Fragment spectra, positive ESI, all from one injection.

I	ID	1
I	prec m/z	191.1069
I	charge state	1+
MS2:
[191.1069,100] precursor
[146.0602,23]
[135.0807,20] C9H11O+ loss of C3H4O
[128.0195,19]
[173.0964,16] C12H13O+ loss of H2O
[163.1121,16] C11H15O+ loss of CO
[133.0649,14] C9H9O+ loss of C3H6O
[123.9645,7]
[176.0835,6] C11H12O2+•
[119.0493,6] C8H7O+ loss of C4H8O
[145.1014,6] C11H13+ loss of CH2O2
[108.9043,5]
[105.0699,5] C8H9+ loss of C4H6O2
[107.0608,4]
-> C12H15O2+; most likely C12H14O2 as [M+H]+. No structure assigned. Confidence 0.82. RT 383 s.

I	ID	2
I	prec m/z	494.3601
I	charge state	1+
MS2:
[184.0735,100] C5H15NO4P+
[104.1072,79] C5H14NO+
[357.2793,76] C24H37O2+ loss of CH16NO4P
[322.3478,53] C22H44N+ loss of C3H9O6P
[155.0106,53] C3H8O5P+
[81.0702,36] C6H9+
[95.0857,32] C7H11+
[98.9843,30] H4O4P+
[340.3589,27] C22H46NO+ loss of C3H7O5P
[69.0703,25] C5H9+
[89.0599,23]
[93.0701,23] C7H9+
[109.1014,20] C8H13+
[83.0857,19] C6H11+
-> Likely the lipid LPE O-20:1 (C25H52NO6P, [M+H]+). This scan alone may not settle the call. Confidence 0.75. RT 379 s.

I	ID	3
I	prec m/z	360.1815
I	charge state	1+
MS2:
[163.0756,100] C10H11O2+ loss of C10H15NO3
[105.0337,40] C7H5O+
[164.0790,10]
[277.2166,5]
-> [M+NH4]+ of C20H22O5; best candidate, uncertain: Di(propylene glycol) dibenzoate, CC(COCC(C)OC(=O)c1ccccc1)OC(=O)c1ccccc1. Confidence 0.62. RT 382 s.
Structure candidates for C20H22O5 [M+NH4]+, most likely first: 0.62 Di(propylene glycol) dibenzoate, CC(COCC(C)OC(=O)c1ccccc1)OC(=O)c1ccccc1; 0.14 2-(2-benzoyloxypropoxy)propyl benzoate, CC(COC(=O)c1ccccc1)OCC(C)OC(=O)c1ccccc1; 0.06 2-(1-benzoyloxypropan-2-yloxy)propyl benzoate, CC(COC(=O)c1ccccc1)OC(C)COC(=O)c1ccccc1; 0.04 3-(3-benzoyloxypropoxy)propyl benzoate, O=C(OCCCOCCCOC(=O)c1ccccc1)c1ccccc1; 0.14 not listed

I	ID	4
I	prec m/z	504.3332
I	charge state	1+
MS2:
[197.0811,100] C10H13O4+
[95.0857,23] C7H11+
[81.0702,14] C6H9+
[109.1014,12] C8H13+
[123.1170,11] C9H15+
[198.0845,11]
[107.0858,10] C8H11+
[121.1013,8]
[135.1170,8] C10H15+
[237.1126,7] C13H17O4+
[214.0477,7]
[93.0701,7] C7H9+
[151.1122,7] C10H15O+
[133.1015,7] C10H13+
-> C29H46NO6+; most likely C29H42O6 as [M+NH4]+. No structure assigned. Confidence 0.88. RT 383 s.

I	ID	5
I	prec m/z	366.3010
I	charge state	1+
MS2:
[306.2797,100] C20H36NO+ loss of C2H4O2
[307.2832,20]
[62.0606,11] C2H8NO+
[104.0708,9] C4H10NO2+
[87.0443,8] C4H7O2+
[324.2903,7] C20H38NO2+ loss of C2H2O
[95.0857,6] C7H11+
[81.0702,5] C6H9+
[98.0603,4] C5H8NO+
[86.0603,4] C4H8NO+
-> C22H40NO3+; most likely C22H39NO3 as [M+H]+. No structure assigned. Confidence 0.83. RT 378 s.
Structure candidates for C22H39NO3 [M+H]+, most likely first: 0.22 CCCCCC=CCC=CCCCCCCCC(=O)NCCOC(C)=O (in silico); 0.78 not listed

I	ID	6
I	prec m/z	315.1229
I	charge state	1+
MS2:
[149.0600,100] C9H9O2+ loss of C9H10O3
[105.0337,15] C7H5O+ benzoyl
[150.0634,11]
[62.0606,8]
-> [M+H]+ of C18H18O5, probably Diethylene glycol dibenzoate, O=C(OCCOCCOC(=O)c1ccccc1)c1ccccc1. Confidence 0.84. RT 379 s.
Structure candidates for C18H18O5 [M+H]+, most likely first: 0.84 Diethylene glycol dibenzoate, O=C(OCCOCCOC(=O)c1ccccc1)c1ccccc1; 0.16 not listed

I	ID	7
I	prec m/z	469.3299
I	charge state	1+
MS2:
[425.3396,100] C27H46NaO2+ loss of CO2
[197.0811,60] C10H13O4+
[89.0599,54]
[469.3301,54] precursor
[165.0912,53] C10H13O2+
[426.3440,31]
[443.3492,29]
[95.0856,28] C7H11+
[155.0108,27]
[133.0862,25]
[283.1758,22]
[81.0701,19] C6H9+
[107.0858,12] C8H11+
[159.1171,10] C12H15+
-> C28H46NaO4+; most likely C28H46O4 as [M+Na]+. No structure assigned. Confidence 0.72. RT 382 s.

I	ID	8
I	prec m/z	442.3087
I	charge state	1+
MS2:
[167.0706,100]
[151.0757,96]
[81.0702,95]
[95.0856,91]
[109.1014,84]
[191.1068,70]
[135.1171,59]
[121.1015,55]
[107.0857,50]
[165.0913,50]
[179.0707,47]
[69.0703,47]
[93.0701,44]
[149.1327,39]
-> By mass alone: 167.0706 C9H11O3+, 165.0913 C10H13O2+, 151.0757 C9H11O2+, 149.1327 C11H17+, 135.1171 C10H15+, 109.1014 C8H13+, 107.0857 C8H11+, 95.0856 C7H11+, 93.0701 C7H9+, 81.0702 C6H9+, 69.0703 C5H9+. Tentative formulas, best first: C24H45NO4P+ (score 0.39, explains 100%). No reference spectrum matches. RT 380 s.

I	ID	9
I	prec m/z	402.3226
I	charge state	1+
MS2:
[127.1120,100] C8H15O+
[109.1014,63] C8H13+
[81.0702,33] C6H9+
[95.0857,26] C7H11+
[67.0547,22] C5H7+
[303.2323,21] C20H31O2+ loss of C2H13NO3
[121.1014,16]
[335.2582,15] C21H35O3+ loss of CH9NO2
[69.0703,13] C5H9+
[133.1015,13] C10H13+
[135.1170,11] C10H15+
[119.0858,10] C9H11+
[317.2483,10] C21H33O2+ loss of CH11NO3
[321.2428,9] C20H33O3+ loss of C2H11NO2
-> C22H44NO5+; most likely C22H40O5 as [M+NH4]+. No structure assigned. This scan alone may not settle the call. Confidence 0.70. RT 380 s.

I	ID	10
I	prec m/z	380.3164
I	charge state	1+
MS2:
[72.0812,100] C4H10N+
[118.0865,77] C5H12NO2+
[195.1231,44]
[89.0599,38]
[100.0759,26] C5H10NO+
[133.0862,17]
[81.0702,17] C6H9+
[95.0856,14] C7H11+
[109.1014,9] C8H13+
[71.0860,8] C5H11+
[57.0705,7] C4H9+
[91.8909,7]
[119.0898,7]
[119.0859,7] C9H11+
-> C23H42NO3+; most likely C23H41NO3 as [M+H]+. No structure assigned. Confidence 0.93. RT 380 s.

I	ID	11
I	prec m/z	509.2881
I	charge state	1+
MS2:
[509.2880,100] precursor
[373.2123,47]
[81.0701,20] C6H9+
[374.2164,14]
[95.0857,14] C7H11+
[69.0704,13] C5H9+
[135.1169,12] C10H15+
[103.0392,12] C4H7O3+
[142.9388,12]
[89.0599,12]
[121.1014,10]
[91.8926,9]
[149.1328,8] C11H17+
[93.0701,8] C7H9+
-> Ion formula C29H42NaO6+; adduct and structure open. Likely class: Prenol lipids. Another ion of the same compound would help confirm this. Confidence 0.98. RT 383 s.

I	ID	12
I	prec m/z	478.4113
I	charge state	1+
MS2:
[95.0857,100] C7H11+
[75.0444,87] C3H7O2+
[81.0702,80] C6H9+
[97.1014,74] C7H13+
[109.1014,61] C8H13+
[83.0858,54] C6H11+
[57.0341,49] C3H5O+
[111.1170,44] C8H15+
[69.0703,44] C5H9+
[57.0704,29] C4H9+
[67.0547,24] C5H7+
[123.1171,24] C9H15+
[55.0549,22] C4H7+
[137.1331,20] C10H17+
-> C26H56NO6+; most likely C26H52O6 as [M+NH4]+. No structure assigned. Another ion of the same compound would help confirm this. Confidence 0.76. RT 381 s.

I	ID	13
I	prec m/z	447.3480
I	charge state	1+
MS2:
[447.3477,100] precursor
[195.0655,33] C10H11O4+
[223.0968,27] C12H15O4+
[237.1125,25] C13H17O4+
[209.0812,22] C11H13O4+
[251.1282,20] C14H19O4+ loss of C14H28
[299.2351,11]
[151.0757,10] C9H11O2+
[181.0497,9] C9H9O4+
[57.0705,9] C4H9+
[265.1437,7] C15H21O4+ loss of C13H26
[71.0860,7] C5H11+
[279.1599,4] C16H23O4+ loss of C12H24
[191.1071,4] C12H15O2+
-> Ion formula C28H47O4+; adduct and structure open. This scan alone may not settle the call. Confidence 0.91. RT 380 s.

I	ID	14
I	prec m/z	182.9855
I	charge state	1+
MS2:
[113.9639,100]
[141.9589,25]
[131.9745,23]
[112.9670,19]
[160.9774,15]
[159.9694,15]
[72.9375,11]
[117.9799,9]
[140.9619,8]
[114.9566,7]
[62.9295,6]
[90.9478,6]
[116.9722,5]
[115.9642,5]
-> Likely inorganic or metal-containing ion. Confidence 0.80. RT 382 s.

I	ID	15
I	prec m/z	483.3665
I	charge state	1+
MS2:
[483.3656,100] precursor
[115.0368,86] C3H8NaO3+
[89.0599,17]
[133.0863,11]
[283.1755,7]
-> C26H52NaO6+; most likely C26H52O6 as [M+Na]+. No structure assigned. Confidence 0.80. RT 381 s.

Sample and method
Sample origin: Mus musculus
Mass spectrometer: Q Exactive
Preparation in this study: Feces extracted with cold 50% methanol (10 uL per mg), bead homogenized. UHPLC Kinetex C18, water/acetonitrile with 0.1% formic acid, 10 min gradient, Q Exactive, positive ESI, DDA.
Method: C18 positive mode DDA Q Exactive
Material: feces
Dataset: Maternal Infant Mouse Antibiotics
Repository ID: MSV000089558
